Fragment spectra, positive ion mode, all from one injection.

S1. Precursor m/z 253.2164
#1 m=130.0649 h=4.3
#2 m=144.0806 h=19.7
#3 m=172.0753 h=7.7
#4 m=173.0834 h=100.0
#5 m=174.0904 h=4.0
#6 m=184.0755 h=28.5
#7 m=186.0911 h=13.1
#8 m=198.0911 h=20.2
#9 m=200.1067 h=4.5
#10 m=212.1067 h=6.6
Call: Composition C16H29O2+; not identified further. This scan alone may not settle the call. Much of the strong signal is not assigned to this ion. Retention 555 s.

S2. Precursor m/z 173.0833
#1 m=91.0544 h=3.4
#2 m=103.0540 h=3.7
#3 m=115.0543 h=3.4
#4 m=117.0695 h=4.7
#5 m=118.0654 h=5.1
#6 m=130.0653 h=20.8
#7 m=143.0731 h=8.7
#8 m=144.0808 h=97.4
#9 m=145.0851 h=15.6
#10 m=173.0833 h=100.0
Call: Small ions: 144.0808 C10H10N+, 130.0653 C9H8N+, 118.0654 C8H8N+. Commonly read as 130.0653 (indole methylene), though other structures fit. Retention 559 s.

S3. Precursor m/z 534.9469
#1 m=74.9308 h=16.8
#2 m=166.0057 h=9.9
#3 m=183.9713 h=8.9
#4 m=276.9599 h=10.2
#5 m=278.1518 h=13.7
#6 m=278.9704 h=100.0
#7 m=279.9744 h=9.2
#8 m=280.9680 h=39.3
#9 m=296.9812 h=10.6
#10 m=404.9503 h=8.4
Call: Likely inorganic or metal-containing ion. Retention 621 s.

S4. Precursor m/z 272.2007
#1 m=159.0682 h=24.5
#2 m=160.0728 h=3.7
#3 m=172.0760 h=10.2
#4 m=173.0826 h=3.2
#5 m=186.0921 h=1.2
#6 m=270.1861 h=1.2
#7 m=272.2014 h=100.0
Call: [M+H]+ of C18H25NO; probably 2-Nonylquinolin-4(1h)-One, CCCCCCCCCc1cc(=O)c2ccccc2[nH]1 or a near isomer. Retention 633 s.
Annotated peaks: 272.2014 = precursor; 186.0921 = C12H12NO+ (C6H14 lost); 172.0760 = C11H10NO+; 159.0682 = C10H9NO+•
Ranked candidates for C18H25NO [M+H]+: 2-Nonylquinolin-4(1h)-One, CCCCCCCCCc1cc(=O)c2ccccc2[nH]1, p=32%; 3-methyl-2-octyl-1H-quinolin-4-one, CCCCCCCCc1[nH]c2ccccc2c(=O)c1C, p=4%; something else, p=64%

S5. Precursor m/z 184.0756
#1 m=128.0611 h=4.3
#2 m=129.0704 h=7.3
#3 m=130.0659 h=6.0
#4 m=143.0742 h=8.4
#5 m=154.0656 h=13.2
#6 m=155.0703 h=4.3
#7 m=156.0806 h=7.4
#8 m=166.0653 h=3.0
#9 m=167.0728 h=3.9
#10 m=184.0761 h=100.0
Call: Tentatively Phenoxazine, c1ccc2c(c1)Nc1ccccc1O2 or a related isomer (C12H9NO, [M+H]+). Retention 663 s.
Annotated peaks: 184.0761 = precursor; 167.0728 = C12H9N+•; 166.0653 = C12H8N+ (H2O lost); 156.0806 = C11H10N+ (CO lost); 154.0656 = C11H8N+ (CH2O lost); 130.0659 = C9H8N+ (C3H2O lost); 129.0704 = C10H9+ (C2HNO lost)
Ranked candidates for C12H9NO [M+H]+: Phenoxazine, c1ccc2c(c1)Nc1ccccc1O2, p=22%; something else, p=78%

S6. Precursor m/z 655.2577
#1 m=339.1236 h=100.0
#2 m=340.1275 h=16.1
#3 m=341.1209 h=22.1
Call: Likely formula C18H21ClN2O ([2M+Na]+, ion C36H42Cl2N4NaO2+). This ion alone may not settle the call. Retention 687 s.
Annotated peaks: 341.1209 = C26H15N+•

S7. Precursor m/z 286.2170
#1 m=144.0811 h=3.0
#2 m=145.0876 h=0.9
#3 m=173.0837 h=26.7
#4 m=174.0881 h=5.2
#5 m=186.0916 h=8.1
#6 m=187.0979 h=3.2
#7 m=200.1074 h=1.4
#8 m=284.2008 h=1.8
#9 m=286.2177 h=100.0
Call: [M+H]+ of C19H27NO, probably HMNQ, CCCCCCCCCc1[nH]c2ccccc2c(=O)c1C. Likely class: Quinolines and derivatives. Retention 692 s.
Annotated peaks: 286.2177 = precursor; 200.1074 = C13H14NO+ from *CCCc1[nH]c2ccccc2c(=O)c1C; 186.0916 = C12H12NO+ from *CCc1[nH]c2ccccc2c(=O)c1C; 173.0837 = C11H11NO+•; 144.0811 = C10H10N+
Ranked candidates for C19H27NO [M+H]+: HMNQ, CCCCCCCCCc1[nH]c2ccccc2c(=O)c1C, p=81%; something else, p=19%

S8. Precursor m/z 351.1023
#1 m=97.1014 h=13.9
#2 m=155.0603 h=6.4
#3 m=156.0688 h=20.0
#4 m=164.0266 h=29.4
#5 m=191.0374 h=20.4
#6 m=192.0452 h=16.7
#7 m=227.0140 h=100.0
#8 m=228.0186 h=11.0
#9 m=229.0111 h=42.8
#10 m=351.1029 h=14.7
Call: Best ion formula, uncertain: C18H21Cl2N2O+. Retention 725 s.
Annotated peaks: 351.1029 = precursor; 227.0140 = C10H9Cl2N2+; 191.0374 = C10H8ClN2+; 164.0266 = C9H7ClN+; 156.0688 = C10H8N2+•; 155.0603 = C10H7N2+; 97.1014 = C7H13+

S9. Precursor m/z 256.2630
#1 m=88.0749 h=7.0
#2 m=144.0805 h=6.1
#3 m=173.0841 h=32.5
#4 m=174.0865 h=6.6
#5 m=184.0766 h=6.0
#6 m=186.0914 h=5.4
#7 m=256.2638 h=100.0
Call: Best ion formula, uncertain: C16H34NO+. Retention 864 s.

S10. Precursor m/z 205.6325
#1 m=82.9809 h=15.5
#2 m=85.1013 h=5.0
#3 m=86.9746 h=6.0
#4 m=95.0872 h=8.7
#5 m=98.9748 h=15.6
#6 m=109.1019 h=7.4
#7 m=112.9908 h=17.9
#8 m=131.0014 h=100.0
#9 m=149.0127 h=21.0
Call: Unknown. Retention 881 s.

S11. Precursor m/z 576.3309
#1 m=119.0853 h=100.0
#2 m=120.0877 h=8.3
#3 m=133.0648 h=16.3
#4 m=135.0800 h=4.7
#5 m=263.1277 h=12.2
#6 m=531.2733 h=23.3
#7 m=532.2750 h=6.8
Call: Tentative formulas, best first: C35H46NO6+ (score 0.50, explains 82%). Losses from the precursor: C2H7N to 531.2733. Small ions: 119.0853 C9H11+. Retention 922 s.

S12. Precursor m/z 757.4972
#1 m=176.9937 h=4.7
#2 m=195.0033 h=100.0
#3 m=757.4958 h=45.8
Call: Likely formula C39H75O10P ([M+Na]+, ion C39H75NaO10P+). Likely class: Glycerophospholipids. Retention 964 s.
Annotated peaks: 757.4958 = precursor; 195.0033 = C3H9NaO6P+

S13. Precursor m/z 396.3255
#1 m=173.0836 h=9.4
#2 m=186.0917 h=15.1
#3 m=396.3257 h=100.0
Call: Likely formula C27H41NO ([M+H]+, ion C27H42NO+). Retention 1005 s.
Annotated peaks: 396.3257 = precursor; 186.0917 = C12H12NO+; 173.0836 = C11H11NO+•

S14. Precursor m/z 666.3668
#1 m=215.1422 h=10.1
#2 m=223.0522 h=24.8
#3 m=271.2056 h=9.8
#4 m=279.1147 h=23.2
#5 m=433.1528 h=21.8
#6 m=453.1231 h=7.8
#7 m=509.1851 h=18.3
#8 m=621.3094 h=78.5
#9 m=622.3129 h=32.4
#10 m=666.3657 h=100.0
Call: Losses from the precursor: C2H7N to 621.3094. Retention 1078 s.

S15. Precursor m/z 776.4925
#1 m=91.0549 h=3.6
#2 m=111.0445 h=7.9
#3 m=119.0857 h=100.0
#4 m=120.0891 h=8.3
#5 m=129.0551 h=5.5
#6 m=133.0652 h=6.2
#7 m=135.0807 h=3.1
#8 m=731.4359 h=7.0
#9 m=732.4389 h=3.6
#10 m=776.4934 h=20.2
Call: Small ions: 129.0551 C6H9O3+, 119.0857 C9H11+, 111.0445 C6H7O2+. Retention 1153 s.

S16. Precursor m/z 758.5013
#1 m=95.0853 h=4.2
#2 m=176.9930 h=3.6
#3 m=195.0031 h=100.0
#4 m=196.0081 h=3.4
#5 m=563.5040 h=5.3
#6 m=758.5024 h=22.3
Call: Best ion formula, uncertain: C39H75NaO10P+. Retention 1154 s.

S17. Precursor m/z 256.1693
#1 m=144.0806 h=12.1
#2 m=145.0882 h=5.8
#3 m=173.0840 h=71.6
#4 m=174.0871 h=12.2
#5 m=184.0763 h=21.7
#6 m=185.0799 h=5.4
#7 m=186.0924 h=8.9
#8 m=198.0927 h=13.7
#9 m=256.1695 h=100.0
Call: Tentative formulas, best first: C17H22NO+ (score 0.96, explains 70%). If right, neutral C17H21NO, [M+H]+. If C17H22NO+: peaks explained: 186.0924 C12H12NO+, 184.0763 C12H10NO+, 144.0806 C10H10N+. Retention 1156 s.

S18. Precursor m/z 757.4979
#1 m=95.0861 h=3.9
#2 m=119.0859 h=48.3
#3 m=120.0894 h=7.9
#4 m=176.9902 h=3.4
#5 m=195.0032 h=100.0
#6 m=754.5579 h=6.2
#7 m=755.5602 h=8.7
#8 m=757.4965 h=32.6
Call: Best ion formula, uncertain: C39H75NaO10P+. Retention 1263 s.
Annotated peaks: 757.4965 = precursor; 195.0032 = C3H9NaO6P+; 119.0859 = C9H11+

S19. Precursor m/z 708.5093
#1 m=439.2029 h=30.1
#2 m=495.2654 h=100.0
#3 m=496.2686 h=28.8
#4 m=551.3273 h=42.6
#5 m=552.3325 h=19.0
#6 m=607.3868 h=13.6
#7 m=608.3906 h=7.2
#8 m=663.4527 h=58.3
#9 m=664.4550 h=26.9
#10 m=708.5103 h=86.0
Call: Losses from the precursor: C2H7N to 663.4527. Retention 1333 s.

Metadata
Source: Burkholderia
MS platform: impact
Medium: LB
Time: 24 h
Extract: ethyl acetate
Strain: Burkholderia ambifaria H14274
Treatment: untreated control
Data set: Burkholderia trimethoprim LB
Tags: Burkholderia, Trimethoprim
